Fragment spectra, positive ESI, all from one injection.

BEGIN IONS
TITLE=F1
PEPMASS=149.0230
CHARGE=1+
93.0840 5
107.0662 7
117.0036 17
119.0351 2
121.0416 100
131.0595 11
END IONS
Best ion formula, uncertain: C8H5O3+. A better scan would help confirm this. Some main peaks are unassigned, so the spectrum may be mixed. It comes off at 0.3 min.

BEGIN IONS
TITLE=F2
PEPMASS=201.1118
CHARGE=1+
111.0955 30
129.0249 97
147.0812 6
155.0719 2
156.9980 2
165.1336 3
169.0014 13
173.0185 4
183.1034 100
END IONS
Best ion formula, uncertain: C10H17O4+. A better scan would help confirm this. Some main peaks are unassigned, so the spectrum may be mixed. It comes off at 0.3 min.

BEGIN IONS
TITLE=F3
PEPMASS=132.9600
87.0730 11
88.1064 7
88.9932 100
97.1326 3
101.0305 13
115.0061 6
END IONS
Likely inorganic or metal-containing ion. A better scan would help confirm this. Confidence 0.78. It comes off at 0.3 min.

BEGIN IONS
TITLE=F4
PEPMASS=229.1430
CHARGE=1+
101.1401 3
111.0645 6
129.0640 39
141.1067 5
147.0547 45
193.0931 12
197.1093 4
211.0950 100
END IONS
Composition C12H21O4+; not identified further. A better scan would help confirm this. Some main peaks are unassigned, so the spectrum may be mixed. It comes off at 0.3 min.

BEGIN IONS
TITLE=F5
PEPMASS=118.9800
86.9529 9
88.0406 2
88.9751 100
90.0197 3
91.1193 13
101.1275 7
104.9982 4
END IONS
Likely inorganic or metal-containing ion. A better scan would help confirm this. Confidence 0.78. It comes off at 0.3 min.

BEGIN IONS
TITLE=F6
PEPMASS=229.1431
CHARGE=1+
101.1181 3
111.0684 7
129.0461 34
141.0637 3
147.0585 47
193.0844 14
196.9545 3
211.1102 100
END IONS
Composition C12H21O4+; not identified further. A better scan would help confirm this. Some main peaks are unassigned, so the spectrum may be mixed. It comes off at 0.3 min.

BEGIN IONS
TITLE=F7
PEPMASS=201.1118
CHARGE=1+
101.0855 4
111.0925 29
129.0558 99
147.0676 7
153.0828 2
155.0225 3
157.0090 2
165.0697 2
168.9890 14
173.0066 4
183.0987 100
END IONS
Best ion formula, uncertain: C10H17O4+. A better scan would help confirm this. It comes off at 0.4 min.

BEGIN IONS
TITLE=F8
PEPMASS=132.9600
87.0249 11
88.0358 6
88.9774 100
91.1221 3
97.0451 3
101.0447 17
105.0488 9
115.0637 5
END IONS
Likely inorganic or metal-containing ion. A better scan would help confirm this. Confidence 0.78. It comes off at 0.4 min.

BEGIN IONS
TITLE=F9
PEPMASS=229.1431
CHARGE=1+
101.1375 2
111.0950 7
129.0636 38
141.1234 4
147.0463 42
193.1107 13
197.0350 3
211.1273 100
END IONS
Best ion formula, uncertain: C12H21O4+. A better scan would help confirm this. Some main peaks are unassigned, so the spectrum may be mixed. It comes off at 0.4 min.

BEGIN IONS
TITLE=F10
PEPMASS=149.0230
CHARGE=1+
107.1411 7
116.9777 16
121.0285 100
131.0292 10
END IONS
Best ion formula, uncertain: C8H5O3+. Confidence 0.65. It comes off at 0.4 min.
Peaks:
  m/z 121.0285 C7H5O2+ (CO lost)

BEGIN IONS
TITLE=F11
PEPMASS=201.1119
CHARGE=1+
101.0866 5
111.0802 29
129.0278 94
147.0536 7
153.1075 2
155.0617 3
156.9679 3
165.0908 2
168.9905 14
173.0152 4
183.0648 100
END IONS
Best ion formula, uncertain: C10H17O4+. A better scan would help confirm this. Some main peaks are unassigned, so the spectrum may be mixed. It comes off at 0.4 min.

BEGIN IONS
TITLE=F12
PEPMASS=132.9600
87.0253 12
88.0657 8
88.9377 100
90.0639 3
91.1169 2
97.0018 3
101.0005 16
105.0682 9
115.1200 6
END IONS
Likely inorganic or metal-containing ion. A better scan would help confirm this. Confidence 0.78. It comes off at 0.4 min.

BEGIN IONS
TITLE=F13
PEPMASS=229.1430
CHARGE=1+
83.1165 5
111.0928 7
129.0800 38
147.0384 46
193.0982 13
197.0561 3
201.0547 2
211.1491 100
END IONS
Best ion formula, uncertain: C12H21O4+. A better scan would help confirm this. Some main peaks are unassigned, so the spectrum may be mixed. It comes off at 0.4 min.

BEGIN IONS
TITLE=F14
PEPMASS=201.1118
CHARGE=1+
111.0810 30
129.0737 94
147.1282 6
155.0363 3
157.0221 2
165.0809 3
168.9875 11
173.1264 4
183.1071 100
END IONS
Best ion formula, uncertain: C10H17O4+. A better scan would help confirm this. Some main peaks are unassigned, so the spectrum may be mixed. It comes off at 0.4 min.

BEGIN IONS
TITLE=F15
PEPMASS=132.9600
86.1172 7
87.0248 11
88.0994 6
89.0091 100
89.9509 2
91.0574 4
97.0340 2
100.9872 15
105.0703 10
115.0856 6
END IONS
Likely inorganic or metal-containing ion. A better scan would help confirm this. Confidence 0.78. It comes off at 0.4 min.

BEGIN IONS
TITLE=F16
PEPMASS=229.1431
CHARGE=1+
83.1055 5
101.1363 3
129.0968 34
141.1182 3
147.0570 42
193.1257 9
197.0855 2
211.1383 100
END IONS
Composition C12H21O4+; not identified further. A better scan would help confirm this. Some main peaks are unassigned, so the spectrum may be mixed. It comes off at 0.4 min.

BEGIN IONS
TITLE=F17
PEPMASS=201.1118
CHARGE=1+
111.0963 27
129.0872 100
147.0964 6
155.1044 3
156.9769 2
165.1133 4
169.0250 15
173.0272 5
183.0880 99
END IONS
Best ion formula, uncertain: C10H17O4+. A better scan would help confirm this. Some main peaks are unassigned, so the spectrum may be mixed. It comes off at 0.4 min.

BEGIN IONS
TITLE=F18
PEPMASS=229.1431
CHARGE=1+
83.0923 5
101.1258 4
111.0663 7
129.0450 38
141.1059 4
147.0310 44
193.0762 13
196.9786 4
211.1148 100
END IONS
Best ion formula, uncertain: C12H21O4+. A better scan would help confirm this. Some main peaks are unassigned, so the spectrum may be mixed. It comes off at 0.4 min.

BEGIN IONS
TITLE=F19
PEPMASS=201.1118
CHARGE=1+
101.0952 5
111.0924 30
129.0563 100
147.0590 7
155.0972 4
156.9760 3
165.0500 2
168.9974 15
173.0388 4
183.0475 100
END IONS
Best ion formula, uncertain: C10H17O4+. A better scan would help confirm this. Some main peaks are unassigned, so the spectrum may be mixed. It comes off at 0.4 min.

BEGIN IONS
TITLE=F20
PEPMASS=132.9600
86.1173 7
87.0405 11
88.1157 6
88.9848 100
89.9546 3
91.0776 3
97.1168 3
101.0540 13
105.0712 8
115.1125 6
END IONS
Likely inorganic or metal-containing ion. A better scan would help confirm this. Confidence 0.78. It comes off at 0.5 min.

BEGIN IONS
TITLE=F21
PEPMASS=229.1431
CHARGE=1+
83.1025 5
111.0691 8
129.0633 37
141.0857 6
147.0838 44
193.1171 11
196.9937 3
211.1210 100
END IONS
Best ion formula, uncertain: C12H21O4+. A better scan would help confirm this. Some main peaks are unassigned, so the spectrum may be mixed. It comes off at 0.5 min.

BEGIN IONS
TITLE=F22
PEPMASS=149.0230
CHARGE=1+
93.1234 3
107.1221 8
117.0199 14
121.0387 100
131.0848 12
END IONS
Best ion formula, uncertain: C8H5O3+. A better scan would help confirm this. Some main peaks are unassigned, so the spectrum may be mixed. It comes off at 0.5 min.

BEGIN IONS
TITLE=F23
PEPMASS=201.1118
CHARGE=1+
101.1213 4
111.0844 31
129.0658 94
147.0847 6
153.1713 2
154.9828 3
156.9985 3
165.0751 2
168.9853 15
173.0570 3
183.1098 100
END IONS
Best ion formula, uncertain: C10H17O4+. A better scan would help confirm this. Some main peaks are unassigned, so the spectrum may be mixed. It comes off at 0.5 min.

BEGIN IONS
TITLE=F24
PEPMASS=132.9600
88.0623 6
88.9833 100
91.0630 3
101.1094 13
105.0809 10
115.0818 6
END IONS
Likely inorganic or metal-containing ion. A better scan would help confirm this. Confidence 0.78. It comes off at 0.5 min.

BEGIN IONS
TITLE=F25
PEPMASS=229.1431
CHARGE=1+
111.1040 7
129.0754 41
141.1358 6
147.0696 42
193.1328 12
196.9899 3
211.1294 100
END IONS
Best ion formula, uncertain: C12H21O4+. A better scan would help confirm this. It comes off at 0.5 min.

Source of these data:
Species: Homo sapiens
Acquired on: LTQ Orbitrap Velos (Thermo Scientific)
Material: maternal plasma
Data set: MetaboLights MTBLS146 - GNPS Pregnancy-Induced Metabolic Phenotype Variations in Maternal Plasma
